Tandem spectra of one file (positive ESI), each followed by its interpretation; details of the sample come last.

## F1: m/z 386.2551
[95.085, 2220] (C7H11+)
[99.044, 3044] (C5H7O2+)
[107.085, 1934] (C8H11+)
[123.080, 2603]
[125.096, 2920]
[167.106, 2184] (C10H15O2+)
[183.102, 2467] (C10H15O3+)
[189.127, 1987] (C13H17O+ (loss of C7H19NO5))
[195.101, 3101] (C11H15O3+ (loss of C9H21NO3))
[209.117, 3130] (C12H17O3+ (loss of C8H19NO3))
[293.174, 2583] (C17H25O4+ (loss of C3H11NO2))
[315.196, 2498] (C20H27O3+ (loss of H9NO3))
[333.205, 5376] (C20H29O4+ (loss of 2 H2O + NH3))
[351.216, 10000] (C20H31O5+ (loss of H2O + NH3))
What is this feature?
Ion formula probably C20H36NO6+. RT 241 s.

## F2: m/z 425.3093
[81.070, 1501] (C6H9+)
[93.070, 1915] (C7H9+)
[95.049, 1414] (C6H7O+)
[97.065, 1332] (C6H9O+)
[99.044, 1552] (C5H7O2+)
[107.085, 1686] (C8H11+)
[109.065, 1450] (C7H9O+)
[111.080, 2131] (C7H11O+)
[117.091, 10000] (C6H13O2+)
[121.101, 1437]
[125.096, 2286]
[151.075, 1898] (C9H11O2+)
[163.112, 1669] (C11H15O+)
[175.133, 2432] (C9H19O3+)
Annotation?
[M+H]+ of C21H44O8; probably PPG (7), CC(O)COC(C)COC(C)COC(C)COC(C)COC(C)COC(C)CO or a near isomer. RT 242 s.
Chance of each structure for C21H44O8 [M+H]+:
PPG (7), CC(O)COC(C)COC(C)COC(C)COC(C)COC(C)COC(C)CO, p=0.42
CC(O)C(C)OCC(COC(C)C(C)O)(COC(C)C(C)O)C(O)C(C)C(C)O, p=0.04
OCCCOCCCOCCCOCCCOCCCOCCCOCCCO, p=0.03
not listed, p=0.51

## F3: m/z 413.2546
[81.070, 8413] (C6H9+)
[95.085, 6445] (C7H11+)
[97.101, 8208] (C7H13+)
[107.085, 5630] (C8H11+)
[121.101, 4380]
[123.080, 8003]
[125.096, 10000]
[133.101, 4734] (C10H13+)
[149.096, 4646] (C10H13O+)
[167.106, 5000] (C10H15O2+)
[189.112, 5371] (C9H17O4+)
[227.127, 7554] (C12H19O4+ (loss of C10H18O3))
[359.221, 5063] (C22H31O4+ (loss of 3 H2O))
[377.232, 7861] (C22H33O5+ (loss of 2 H2O))
Best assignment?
Ion formula probably C22H37O7+. Possibly formed in the source. RT 242 s.

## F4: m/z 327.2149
[81.070, 3689] (C6H9+)
[93.070, 4429] (C7H9+)
[95.085, 4275] (C7H11+)
[97.065, 3892] (C6H9O+)
[107.085, 3821] (C8H11+)
[109.101, 3103] (C8H13+)
[125.096, 3379]
[127.112, 3340] (C8H15O+)
[133.101, 3398] (C10H13+ (loss of C8H18O5))
[151.111, 3215] (C10H15O+ (loss of C8H16O4))
[155.106, 3171] (C9H15O2+ (loss of C9H16O3))
[163.112, 10000] (C11H15O+ (loss of C7H16O4))
[249.184, 7017] (C16H25O2+ (loss of C2H6O3))
[291.194, 4878] (C18H27O3+ (loss of 2 H2O))
Which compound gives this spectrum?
Likely formula C18H30O5 ([M+H]+, ion C18H31O5+). RT 242 s.

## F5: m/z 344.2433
[99.044, 3799] (C5H7O2+)
[109.065, 1333] (C7H9O+)
[127.112, 2367] (C8H15O+)
[137.097, 616] (C9H13O+)
[155.106, 1477] (C9H15O2+ (loss of C9H19NO3))
[163.112, 1245] (C11H15O+ (loss of C7H19NO4))
[187.112, 1232] (C13H15O+ (loss of C5H19NO4))
[193.122, 852]
[205.122, 10000]
[211.133, 644] (C12H19O3+ (loss of C6H15NO2))
[223.133, 9272]
[273.185, 1076] (C18H25O2+ (loss of H9NO3))
[291.195, 5791] (C18H27O3+ (loss of 2 H2O + NH3))
[309.205, 6152] (C18H29O4+ (loss of H2O + NH3))
Which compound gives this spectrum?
Ion formula probably C18H34NO5+. RT 243 s.

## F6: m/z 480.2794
[83.086, 1630] (C6H11+)
[97.101, 5029] (C7H13+)
[107.085, 1647] (C8H11+)
[109.101, 6865] (C8H13+)
[125.096, 8530]
[155.106, 5508] (C9H15O2+)
[171.101, 2446] (C9H15O3+)
[173.117, 8643] (C9H17O3+)
[189.112, 8545] (C9H17O4+)
[227.128, 10000] (C12H19O4+)
[245.138, 9980] (C12H21O5+)
[275.148, 8223] (C13H23O6+)
[427.232, 2234] (C22H35O8+ (loss of 2 H2O + NH3))
[445.243, 7246] (C22H37O9+ (loss of H2O + NH3))
Best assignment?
Ion formula probably C22H42NO10+. RT 243 s.

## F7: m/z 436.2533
[83.086, 6602] (C6H11+)
[97.101, 4287] (C7H13+)
[111.080, 3933] (C7H11O+)
[125.096, 7178]
[157.086, 4553] (C8H13O3+)
[171.101, 2416] (C9H15O3+)
[175.096, 5747] (C8H15O4+)
[189.112, 6396] (C9H17O4+)
[213.112, 8081] (C11H17O4+)
[227.128, 10000] (C12H19O4+)
[231.122, 8916] (C11H19O5+)
[245.138, 9570] (C12H21O5+ (loss of C8H17NO4))
[383.206, 2754] (C20H31O7+ (loss of 2 H2O + NH3))
[401.216, 6699] (C20H33O8+ (loss of H2O + NH3))
Which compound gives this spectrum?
Ion formula probably C20H38NO9+. RT 244 s.

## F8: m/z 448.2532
[79.054, 1142] (C6H7+)
[81.070, 1588] (C6H9+)
[95.085, 1737] (C7H11+)
[97.101, 2449] (C7H13+)
[123.080, 6841]
[125.096, 4343]
[141.091, 1646] (C8H13O2+)
[151.075, 1770] (C9H11O2+)
[187.096, 2443] (C9H15O4+)
[189.112, 4521] (C9H17O4+)
[227.128, 10000] (C12H19O4+)
[243.122, 3325] (C12H19O5+)
[245.138, 4131] (C12H21O5+)
[413.216, 5869] (C21H33O8+ (loss of H2O + NH3))
What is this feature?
Ion formula probably C21H38NO9+. RT 244 s.

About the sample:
Source given for the study: Homo sapiens
Mass spectrometer: Q Exactive
Material: surface swab
Setting: house
Extract: ethanol
Data set: Homechem LCMS data
